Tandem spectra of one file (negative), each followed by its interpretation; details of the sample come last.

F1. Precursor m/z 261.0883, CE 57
70.0289:352 C3H4NO-;
71.0243:26 C2H3N2O-;
98.0240:97 C4H4NO2-;
124.0271:49;
125.0351:44 C5H5N2O2-;
126.0427:60;
146.0604:450 C9H8NO-;
204.9249:28;
217.0978:295 C12H13N2O2- (CO2 lost);
261.0882:999 precursor
Annotation?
Tentatively O=C(O)CC1NC(=O)C(Cc2ccccc2)NC1=O or a related isomer (C13H14N2O4, [M-H]-). Class: Carboxylic acids and derivatives. Confidence 0.67. Retention 1.4 min.
Candidates for C13H14N2O4 [M-H]-, with the chance of each: O=C(O)CC1NC(=O)C(Cc2ccccc2)NC1=O, p=0.67; 6-amino-3-benzyl-1,4-oxazocane-2,5,8-trione, NC1CC(=O)OC(=O)C(Cc2ccccc2)NC1=O, p=0.05; none of these, p=0.28

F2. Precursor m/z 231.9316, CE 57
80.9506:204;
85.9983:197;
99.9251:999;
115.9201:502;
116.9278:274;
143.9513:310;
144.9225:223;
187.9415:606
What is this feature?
Likely inorganic or metal-containing ion. Confidence 0.80. Retention 1.4 min.

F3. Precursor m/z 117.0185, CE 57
73.0286:999 C3H5O2- (CO2 lost);
99.0081:97 C4H3O3- (H2O lost);
99.9250:755;
117.0184:207 precursor
What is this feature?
Likely Succinic acid, O=C(O)CCC(=O)O (C4H6O4, [M-H]-). Confidence 0.75. Retention 1.4 min.
Candidates for C4H6O4 [M-H]-, with the chance of each: Succinic acid, O=C(O)CCC(=O)O, p=0.75; none of these, p=0.25

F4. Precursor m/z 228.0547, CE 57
79.9563:119;
87.0078:96 C3H3O3-;
96.9592:450 HO4S-;
99.9250:105;
168.0330:999 C4H10NO4S- (C2H4O2 lost);
184.0433:179;
184.1171:285
What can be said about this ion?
Likely formula C4H11NO4S ([M+CH3COO]-, ion C6H14NO6S-). Class: Organic sulfuric acids and derivatives. Confidence 0.72. The spectrum may be mixed. Retention 1.5 min.
Candidates for C4H11NO4S [M+CH3COO]-, with the chance of each: [2-(dimethylamino)ethoxy]sulfonic acid, CN(C)CCOS(=O)(=O)O, p=0.10; (2-amino-2-methylpropyl) hydrogen sulfate, CC(C)(N)COS(=O)(=O)O, p=0.04; 2-(ethylamino)ethyl hydrogen sulfate, CCNCCOS(=O)(=O)O, p=0.03; none of these, p=0.83

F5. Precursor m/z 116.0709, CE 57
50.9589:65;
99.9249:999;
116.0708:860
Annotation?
Ion formula C5H10NO2-; adduct and structure open. A better scan would help confirm this. Retention 1.5 min.

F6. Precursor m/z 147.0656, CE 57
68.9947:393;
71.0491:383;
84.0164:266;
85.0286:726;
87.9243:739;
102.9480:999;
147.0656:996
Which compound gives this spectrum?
Tentative composition C6H11O4-. Much of the strong signal is not assigned to this ion. Retention 1.5 min.

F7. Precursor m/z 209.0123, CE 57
79.9563:35;
80.9643:999 HO3S-;
158.8694:28;
160.8661:27;
205.8976:29;
209.0128:212 precursor
Identity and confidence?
Tentative composition C6H9O6S-. Confidence 0.85. Retention 1.5 min.
Candidates for C6H10O6S [M-H]-, with the chance of each: 1-methoxy-1,4-dioxopentane-3-sulfonic acid, COC(=O)CC(C(C)=O)S(=O)(=O)O, p=0.14; 1-methoxy-1,4-dioxopentane-2-sulfonic acid, COC(=O)C(CC(C)=O)S(=O)(=O)O, p=0.05; 2-hydroxy-3-(3-hydroxyprop-1-ynoxy)propane-1-sulfonic acid, O=S(=O)(O)CC(O)COC#CCO, p=0.04; none of these, p=0.77

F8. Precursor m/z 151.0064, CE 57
64.0623:26;
79.9562:49;
80.9643:999 HO3S- (C4H6O lost);
120.9279:21;
151.0057:63 precursor
What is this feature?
Likely formula C4H8O4S ([M-H]-, ion C4H7O4S-). Confidence 0.86. Retention 1.5 min.
Candidates for C4H8O4S [M-H]-, with the chance of each: 3-oxobutane-1-sulfonic acid, CC(=O)CCS(=O)(=O)O, p=0.08; 1-hydroxybut-2-ene-1-sulfonic acid, CC=CC(O)S(=O)(=O)O, p=0.04; 1-hydroxy-2-methylprop-2-ene-1-sulfonic acid, C=C(C)C(O)S(=O)(=O)O, p=0.03; none of these, p=0.85

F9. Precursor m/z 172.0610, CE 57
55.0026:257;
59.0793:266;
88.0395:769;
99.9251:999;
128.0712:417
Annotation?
Tentative composition C7H10NO4-. Much of the strong signal is not assigned to this ion. Retention 1.5 min.

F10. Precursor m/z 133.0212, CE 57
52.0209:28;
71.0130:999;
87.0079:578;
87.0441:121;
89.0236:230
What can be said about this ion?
Unassigned. The spectrum may be mixed. Retention 1.5 min.

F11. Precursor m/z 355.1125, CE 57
68.9946:795 CF3-;
112.9848:999 C2F3O2-;
134.1661:211;
138.0654:191;
215.2563:178;
332.8109:195
Which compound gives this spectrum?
Tentative composition C13H18F3N2O6-. This ion alone may not settle the call. Confidence 0.77. Retention 1.5 min.

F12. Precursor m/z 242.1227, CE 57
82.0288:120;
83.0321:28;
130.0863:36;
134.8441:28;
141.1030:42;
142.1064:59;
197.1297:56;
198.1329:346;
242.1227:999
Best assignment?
Ion formula C11H17N2O4-; adduct and structure open. The selected precursor is its M+1 isotope peak. Retention 1.5 min.

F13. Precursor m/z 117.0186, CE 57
59.8945:67;
73.0286:999 C3H5O2- (CO2 lost);
99.0081:99 C4H3O3- (H2O lost);
99.9249:801;
117.0185:228 precursor
Best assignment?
Likely Succinic acid, O=C(O)CCC(=O)O (C4H6O4, [M-H]-). Confidence 0.75. Retention 1.5 min.
Candidates for C4H6O4 [M-H]-, with the chance of each: Succinic acid, O=C(O)CCC(=O)O, p=0.75; none of these, p=0.25

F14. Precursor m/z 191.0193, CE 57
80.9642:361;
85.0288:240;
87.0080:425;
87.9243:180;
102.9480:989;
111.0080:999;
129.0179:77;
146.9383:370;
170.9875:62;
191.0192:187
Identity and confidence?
Likely Citric acid, O=C(O)CC(O)(CC(=O)O)C(=O)O (C6H8O7, [M-H]-). Much of the strong signal is not assigned to this ion. The spectrum may be mixed. Retention 1.5 min.

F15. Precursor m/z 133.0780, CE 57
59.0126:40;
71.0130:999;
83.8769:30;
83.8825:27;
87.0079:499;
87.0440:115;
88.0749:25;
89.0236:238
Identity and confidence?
No confident match or formula. The spectrum may be mixed. Retention 1.5 min.

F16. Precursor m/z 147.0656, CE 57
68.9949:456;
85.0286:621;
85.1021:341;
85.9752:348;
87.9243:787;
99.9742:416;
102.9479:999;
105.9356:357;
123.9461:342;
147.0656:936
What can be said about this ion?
Ion formula C6H11O4-; adduct and structure open. A better scan would help confirm this. Much of the strong signal is not assigned to this ion. Retention 1.5 min.

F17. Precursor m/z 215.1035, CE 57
74.0236:454 C2H4NO2-;
93.0060:125;
126.0910:106 C7H12NO- (C2H3NO3 lost);
143.1182:999 C7H15N2O- (C2O3 lost);
166.8627:114;
215.1031:823 precursor
Which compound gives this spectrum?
Likely formula C9H16N2O4 ([M-H]-, ion C9H15N2O4-). Class: Carboxylic acids and derivatives. Confidence 0.87. Retention 1.5 min.

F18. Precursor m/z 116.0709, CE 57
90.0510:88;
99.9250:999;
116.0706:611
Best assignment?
Ion formula C5H10NO2-; adduct and structure open. A better scan would help confirm this. Retention 1.5 min.

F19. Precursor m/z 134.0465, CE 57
65.0135:28 C3HN2- (C2H3N3 lost);
71.0126:65;
72.0161:84;
87.0074:24;
88.0110:45;
88.1003:19;
90.0268:35;
92.0243:93 C4H2N3- (CH2N2 lost);
107.0354:366 C4H3N4- (HCN lost);
134.0459:999 precursor
Identity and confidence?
Ion formula C5H4N5-; adduct and structure open. A better scan would help confirm this. Confidence 0.97. The spectrum may be mixed. Retention 1.6 min.

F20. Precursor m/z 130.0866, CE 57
69.0032:69;
88.0396:274 C3H6NO2- (C3H6 lost);
130.0864:999 precursor
Which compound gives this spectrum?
Likely formula C6H13NO2 ([M-H]-, ion C6H12NO2-). A better scan would help confirm this. Confidence 0.83. Retention 1.6 min.

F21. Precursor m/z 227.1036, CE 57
86.8868:103;
92.9946:260;
98.0239:897 C4H4NO2-;
105.9090:126;
142.9919:183;
182.1249:133;
183.1134:862 C9H15N2O2- (CO2 lost);
211.8218:112;
227.1035:999 precursor
What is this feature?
Likely formula C10H16N2O4 ([M-H]-, ion C10H15N2O4-). Class: Carboxylic acids and derivatives. A better scan would help confirm this. Confidence 0.88. Retention 1.6 min.
Candidates for C10H16N2O4 [M-H]-, with the chance of each: CC(C)CC(NC(=O)C=CC(N)=O)C(=O)O (in silico), p=0.08; 2-[(2,5-dioxopyrrolidin-1-yl)amino]-4-methylpentanoic acid, CC(C)CC(NN1C(=O)CCC1=O)C(=O)O, p=0.07; none of these, p=0.85

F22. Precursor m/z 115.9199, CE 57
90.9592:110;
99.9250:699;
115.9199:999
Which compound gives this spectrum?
Likely inorganic or metal-containing ion. A better scan would help confirm this. Confidence 0.78. The spectrum may be mixed. Retention 1.6 min.

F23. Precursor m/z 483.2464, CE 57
50.9367:66;
52.9839:67;
82.0290:69 C4H4NO-;
141.1026:122 C7H13N2O-;
148.9431:64;
197.1296:323 C10H17N2O2-;
202.8233:70;
241.1196:999;
276.9617:68;
438.4673:66
What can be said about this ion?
Tentative composition C22H35N4O8-. Confidence 0.60. Retention 1.6 min.

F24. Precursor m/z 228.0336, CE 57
79.9564:94;
96.9593:454 HO4S-;
122.0603:64 C7H8NO-;
138.0555:117 C7H8NO2- (C2H2O2S lost);
150.0554:484 C8H8NO2- (CH2O2S lost);
151.0627:81;
156.0483:231 C7H10NOS- (C2O3 lost);
168.0332:999;
184.0435:561 C8H10NO2S- (CO2 lost);
228.0332:139 precursor
Identity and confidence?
Likely formula C9H11NO4S ([M-H]-, ion C9H10NO4S-). Confidence 0.74. The spectrum may be mixed. Retention 1.6 min.

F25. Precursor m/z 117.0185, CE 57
57.0782:67;
60.0922:59;
73.0286:999 C3H5O2- (CO2 lost);
99.0078:117 C4H3O3- (H2O lost);
99.9249:822;
117.0182:264 precursor
Best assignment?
Likely Succinic acid, O=C(O)CCC(=O)O (C4H6O4, [M-H]-). Confidence 0.75. Retention 1.6 min.
Candidates for C4H6O4 [M-H]-, with the chance of each: Succinic acid, O=C(O)CCC(=O)O, p=0.75; none of these, p=0.25

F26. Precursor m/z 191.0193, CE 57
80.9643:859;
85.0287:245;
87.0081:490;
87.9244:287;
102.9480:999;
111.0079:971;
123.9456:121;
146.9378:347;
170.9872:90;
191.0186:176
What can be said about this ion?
Likely Citric acid, O=C(O)CC(O)(CC(=O)O)C(=O)O (C6H8O7, [M-H]-). Much of the strong signal is not assigned to this ion. The spectrum may be mixed. Retention 1.6 min.

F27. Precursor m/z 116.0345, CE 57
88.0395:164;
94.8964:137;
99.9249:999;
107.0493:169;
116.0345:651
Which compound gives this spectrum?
Ion formula C4H6NO3-; adduct and structure open. A better scan would help confirm this. Retention 1.7 min.

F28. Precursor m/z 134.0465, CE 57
59.9303:7;
65.0133:23 C3HN2- (C2H3N3 lost);
84.0101:9;
92.0247:101 C4H2N3- (CH2N2 lost);
107.0355:320 C4H3N4- (HCN lost);
134.0465:999 precursor
Annotation?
[M-H]- of C5H5N5; best candidate, uncertain: Adenine, Nc1nc[nH]c2ncnc1-2. A better scan would help confirm this. Confidence 0.61. Retention 1.7 min.
Candidates for C5H5N5 [M-H]-, with the chance of each: Adenine, Nc1nc[nH]c2ncnc1-2, p=0.61; none of these, p=0.39

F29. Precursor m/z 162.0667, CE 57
79.8849:23;
118.0403:999 C6H4N3- (C2H4O lost);
156.1102:21;
162.0667:452 precursor
What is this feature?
Tentative composition C8H8N3O-. Confidence 0.62. Retention 1.7 min.
Candidates for C8H9N3O [M-H]-, with the chance of each: 2-(benzotriazol-1-yl)ethanol, OCCn1nnc2ccccc21, p=0.14; none of these, p=0.86

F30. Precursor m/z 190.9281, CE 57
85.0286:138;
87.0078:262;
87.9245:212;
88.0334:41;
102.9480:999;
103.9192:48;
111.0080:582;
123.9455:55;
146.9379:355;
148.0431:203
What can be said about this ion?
Likely inorganic or metal-containing ion. Confidence 0.80. The spectrum may be mixed. Retention 1.8 min.

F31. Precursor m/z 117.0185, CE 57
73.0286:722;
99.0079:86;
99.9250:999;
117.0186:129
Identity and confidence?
Likely Succinic acid, O=C(O)CCC(=O)O (C4H6O4, [M-H]-). Retention 1.8 min.

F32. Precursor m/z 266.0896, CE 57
65.0136:12;
92.0246:47 C4H2N3-;
107.0355:127;
134.0141:12;
134.0466:999 C5H4N5- deprotonated adenine;
134.0725:22;
266.0893:98 precursor
Best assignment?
Likely Adenosine, Nc1ncnc2c1ncn2C1OC(CO)C(O)C1O (C10H13N5O4, [M-H]-). Confidence 0.78. Retention 1.8 min.
Candidates for C10H13N5O4 [M-H]-, with the chance of each: Adenosine, Nc1ncnc2c1ncn2C1OC(CO)C(O)C1O, p=0.78; none of these, p=0.22

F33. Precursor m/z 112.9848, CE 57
62.0531:12;
68.9949:999 CF3- (CO2 lost);
112.9850:25 precursor
Which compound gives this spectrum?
Likely Trifluoroacetic acid, O=C(O)C(F)(F)F (C2HF3O2, [M-H]-). Class: Carboxylic acids and derivatives. A better scan would help confirm this. Confidence 0.77. Retention 1.8 min.
Candidates for C2HF3O2 [M-H]-, with the chance of each: Trifluoroacetic acid, O=C(O)C(F)(F)F, p=0.77; none of these, p=0.23

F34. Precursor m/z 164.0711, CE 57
60.9035:122;
72.0077:426 C2H2NO2- (C7H8 lost);
104.9527:159;
147.0447:999 C9H7O2- (NH3 lost);
164.0712:815 precursor
Identity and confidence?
Tentatively Phenylalanine, NC(Cc1ccccc1)C(=O)O or a related isomer (C9H11NO2, [M-H]-). Confidence 0.52. Retention 1.8 min.
Candidates for C9H11NO2 [M-H]-, with the chance of each: Phenylalanine, NC(Cc1ccccc1)C(=O)O, p=0.41; none of these, p=0.59

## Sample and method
Acquired on: Thermo Q Exactive HF hybrid Orbitrap
Preparation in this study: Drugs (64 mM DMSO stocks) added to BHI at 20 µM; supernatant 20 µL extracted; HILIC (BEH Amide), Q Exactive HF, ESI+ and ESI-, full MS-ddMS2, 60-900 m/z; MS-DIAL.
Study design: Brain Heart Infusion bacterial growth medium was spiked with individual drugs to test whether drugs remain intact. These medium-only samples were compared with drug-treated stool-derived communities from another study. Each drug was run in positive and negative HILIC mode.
This injection: medium: Brain Heart Infusion; run type: medium control; treatment: Lidocaine; dose: 20 µM; material: bacterial growth medium
Study: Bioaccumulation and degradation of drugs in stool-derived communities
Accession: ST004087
